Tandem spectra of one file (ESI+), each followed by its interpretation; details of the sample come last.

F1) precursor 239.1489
[89.0598,999][C4H9O2+] [133.0860,235][C6H13O3+] [179.1178,192] [84.9598,87] [161.1076,75] [227.2448,50]
Interpretation: [M+H]+ of C10H22O6, probably pentaethylene glycol, OCCOCCOCCOCCOCCO. Retention 48 s.
Chance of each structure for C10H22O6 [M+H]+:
pentaethylene glycol, OCCOCCOCCOCCOCCO, p=72%
something else, p=28%

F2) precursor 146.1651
[72.0811,999][C4H10N+ loss of C3H10N2] [128.9508,977] [86.0966,747][C5H12N+ loss of C2H8N2] [88.9685,259] [112.1122,252] [55.9349,181] [129.1386,131][C7H17N2+ loss of NH3] [123.9649,129] [146.1650,125][C7H20N3+ precursor] [118.0651,95] [128.9713,81] [75.0920,79][C3H11N2+ loss of C4H9N] [84.0810,77] [70.9582,71]
Interpretation: [M+H]+ of C7H19N3, probably spermidine, NCCCCNCCCN. Retention 50 s.
Chance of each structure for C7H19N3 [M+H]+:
spermidine, NCCCCNCCCN, p=89%
something else, p=11%

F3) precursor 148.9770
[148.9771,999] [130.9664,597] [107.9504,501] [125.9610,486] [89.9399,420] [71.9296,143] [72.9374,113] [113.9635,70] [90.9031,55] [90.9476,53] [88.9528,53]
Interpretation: Reads as inorganic or metal-containing ion. Retention 51 s.

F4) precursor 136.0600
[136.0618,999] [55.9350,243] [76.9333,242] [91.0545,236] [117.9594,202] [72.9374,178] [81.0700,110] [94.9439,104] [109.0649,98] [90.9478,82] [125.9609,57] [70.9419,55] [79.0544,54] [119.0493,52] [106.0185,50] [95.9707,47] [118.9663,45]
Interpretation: Best ion formula, uncertain: C4H10NO4+. Possibly formed in the source. Retention 54 s.

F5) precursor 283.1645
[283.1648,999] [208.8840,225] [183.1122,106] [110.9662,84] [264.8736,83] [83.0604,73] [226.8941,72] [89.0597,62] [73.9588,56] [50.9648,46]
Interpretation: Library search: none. No confident formula. Small ions: 89.0597 C4H9O2+, 83.0604 C4H7N2+. Retention 56 s.

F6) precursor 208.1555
[149.1074,999][C9H13N2+ loss of CH5N3] [84.9600,390] [208.1555,294][C10H18N5+ precursor] [149.0597,134] [164.1067,56] [191.1307,52] [125.9863,48]
Interpretation: Best ion formula, uncertain: C10H18N5+. Retention 57 s.

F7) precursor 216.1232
[156.1020,999][C8H14NO2+ loss of C2H4O2] [174.1125,468][C8H16NO3+ loss of C2H2O] [157.0265,175] [216.1237,142][C10H18NO4+ precursor]
Interpretation: C10H18NO4+; most likely C10H17NO4 as [M+H]+. No structure assigned. Retention 60 s.

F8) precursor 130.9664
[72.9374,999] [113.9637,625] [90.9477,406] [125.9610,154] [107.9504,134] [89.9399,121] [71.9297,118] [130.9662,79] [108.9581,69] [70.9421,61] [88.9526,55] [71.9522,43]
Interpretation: Reads as inorganic or metal-containing ion. Retention 60 s.

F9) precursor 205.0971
[188.0712,999][C11H10NO2+ loss of NH3] [146.0597,588][C9H8NO+ loss of C2H5NO] [178.0494,291] [80.0780,65] [159.0924,60][C10H11N2+ tryptophan immonium] [51.8975,54] [72.9190,50]
Interpretation: [M+H]+ of C11H12N2O2, probably Tryptophan, NC(Cc1c[nH]c2ccccc12)C(=O)O. Retention 63 s.
Chance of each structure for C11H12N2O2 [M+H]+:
Tryptophan, NC(Cc1c[nH]c2ccccc12)C(=O)O, p=80%
something else, p=20%

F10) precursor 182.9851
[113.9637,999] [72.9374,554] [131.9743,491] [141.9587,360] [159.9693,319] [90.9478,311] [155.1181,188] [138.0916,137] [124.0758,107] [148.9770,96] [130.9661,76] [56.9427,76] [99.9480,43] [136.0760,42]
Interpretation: Reads as inorganic or metal-containing ion. Retention 63 s.

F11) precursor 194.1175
[194.1178,999][C11H16NO2+ precursor] [135.0441,551][C8H7O2+ loss of C3H9N] [58.0656,177][C3H8N+] [107.0493,29][C7H7O+ loss of C4H9NO]
Interpretation: Tentatively (4-carboxyphenyl)methyl-trimethylazanium, C[N+](C)(C)Cc1ccc(C(=O)O)cc1 or a related isomer (C11H16NO2, [M]+). Retention 68 s.
Chance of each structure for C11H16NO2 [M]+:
(4-carboxyphenyl)methyl-trimethylazanium, C[N+](C)(C)Cc1ccc(C(=O)O)cc1, p=48%
(3-carboxyphenyl)methyl-trimethylazanium, C[N+](C)(C)Cc1cccc(C(=O)O)c1, p=6%
something else, p=46%

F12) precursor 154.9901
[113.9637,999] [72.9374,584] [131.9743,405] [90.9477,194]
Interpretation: Reads as inorganic or metal-containing ion. Retention 68 s.

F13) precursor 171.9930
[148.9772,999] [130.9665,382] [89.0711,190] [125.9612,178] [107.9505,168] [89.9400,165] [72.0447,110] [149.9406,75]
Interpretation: Reads as inorganic or metal-containing ion. Retention 70 s.

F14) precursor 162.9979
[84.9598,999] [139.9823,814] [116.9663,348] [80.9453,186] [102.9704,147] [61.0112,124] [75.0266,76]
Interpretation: Reads as inorganic or metal-containing ion. Retention 70 s.

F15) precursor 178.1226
[178.1224,999][C11H16NO+ precursor] [119.0493,572][C8H7O+ loss of C3H9N] [88.0217,271] [91.0543,133][C7H7+ loss of C4H9NO] [131.9744,126] [58.0657,114][C3H8N+] [109.0760,78] [159.9698,69] [147.9696,68] [136.0760,66][C8H10NO+ loss of C3H6] [90.9481,65] [51.9693,50]
Interpretation: Ion formula C11H16NO+; adduct and structure open. This scan alone may not settle the call. Retention 72 s.
Chance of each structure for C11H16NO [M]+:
trimethyl(phenacyl)azanium, C[N+](C)(C)CC(=O)c1ccccc1, p=35%
(2-formylphenyl)methyl-trimethylazanium, C[N+](C)(C)Cc1ccccc1C=O, p=21%
(3-formylphenyl)methyl-trimethylazanium, C[N+](C)(C)Cc1cccc(C=O)c1, p=6%
[(E)-2-(4-hydroxyphenyl)ethenyl]-trimethylazanium, C[N+](C)(C)C=Cc1ccc(O)cc1, p=5%
(4-formylphenyl)methyl-trimethylazanium, C[N+](C)(C)Cc1ccc(C=O)cc1, p=3%
something else, p=30%

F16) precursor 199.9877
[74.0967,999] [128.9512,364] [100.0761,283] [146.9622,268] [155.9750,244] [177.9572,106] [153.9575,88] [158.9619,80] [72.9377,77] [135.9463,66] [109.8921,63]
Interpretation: Reads as inorganic or metal-containing ion. Retention 72 s.

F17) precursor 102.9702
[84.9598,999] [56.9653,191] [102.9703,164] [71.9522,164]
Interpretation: Reads as inorganic or metal-containing ion. Retention 74 s.

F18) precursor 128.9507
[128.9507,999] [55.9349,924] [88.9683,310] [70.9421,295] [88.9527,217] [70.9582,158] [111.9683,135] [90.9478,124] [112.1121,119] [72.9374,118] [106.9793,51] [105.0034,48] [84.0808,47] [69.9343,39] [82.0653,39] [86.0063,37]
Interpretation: Reads as inorganic or metal-containing ion. Retention 75 s.

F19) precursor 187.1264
[88.0217,999][C3H6NS+ loss of C6H13N] [146.0601,705] [187.1271,515][C9H19N2S+ precursor] [83.0856,145][C6H11+] [130.8786,69]
Interpretation: Ion formula C9H19N2S+; adduct and structure open. This scan alone may not settle the call. Retention 75 s.
Chance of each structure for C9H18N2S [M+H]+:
3-cyclohexyl-1,1-dimethylthiourea, CN(C)C(=S)NC1CCCCC1, p=34%
something else, p=66%

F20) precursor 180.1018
[120.0809,999][C8H10N+ loss of C2H4O2] [109.0762,117] [116.9721,112] [56.9654,111]
Interpretation: [M+H]+ of C10H13NO2; best candidate, uncertain: Methyl l-phenylalaninate, COC(=O)C(N)Cc1ccccc1. Retention 76 s.
Chance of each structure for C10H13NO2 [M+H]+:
Methyl l-phenylalaninate, COC(=O)C(N)Cc1ccccc1, p=61%
something else, p=39%

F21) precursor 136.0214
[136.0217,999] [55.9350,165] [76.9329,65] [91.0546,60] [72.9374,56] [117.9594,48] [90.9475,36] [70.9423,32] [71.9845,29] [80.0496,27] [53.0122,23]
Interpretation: Reads as inorganic or metal-containing ion. Retention 78 s.

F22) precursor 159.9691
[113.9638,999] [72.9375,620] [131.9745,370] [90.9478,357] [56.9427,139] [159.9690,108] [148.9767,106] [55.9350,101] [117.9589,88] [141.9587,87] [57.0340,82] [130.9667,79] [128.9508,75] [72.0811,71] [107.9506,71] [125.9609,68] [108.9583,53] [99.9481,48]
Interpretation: Reads as inorganic or metal-containing ion. Retention 80 s.

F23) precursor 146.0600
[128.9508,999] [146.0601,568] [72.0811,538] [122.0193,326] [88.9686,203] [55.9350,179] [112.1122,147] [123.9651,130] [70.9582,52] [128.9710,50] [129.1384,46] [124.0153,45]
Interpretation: Ion formula C9H8NO+; adduct and structure open. This scan alone may not settle the call. Much of the strong signal is not assigned to this ion. Retention 86 s.

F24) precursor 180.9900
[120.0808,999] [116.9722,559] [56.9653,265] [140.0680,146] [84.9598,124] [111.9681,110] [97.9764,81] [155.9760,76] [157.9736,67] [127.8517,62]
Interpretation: Reads as inorganic or metal-containing ion. Retention 87 s.

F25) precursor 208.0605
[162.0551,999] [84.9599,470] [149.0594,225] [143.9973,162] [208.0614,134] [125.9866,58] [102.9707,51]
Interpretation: Reads as calcium adduct ion (CaC4H14N3O4+). Retention 91 s.

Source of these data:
Species: Rattus norvegicus
Acquired on: Q Exactive
Preparation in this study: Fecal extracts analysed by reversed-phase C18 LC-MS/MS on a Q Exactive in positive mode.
Treatment: control diet
Setting: chronic disruption of rhythms
Material: feces
Project: ONR Primary - Rat - fecal
Keywords: ONR, Stool, metabolomics, sleep, GNPS
MassIVE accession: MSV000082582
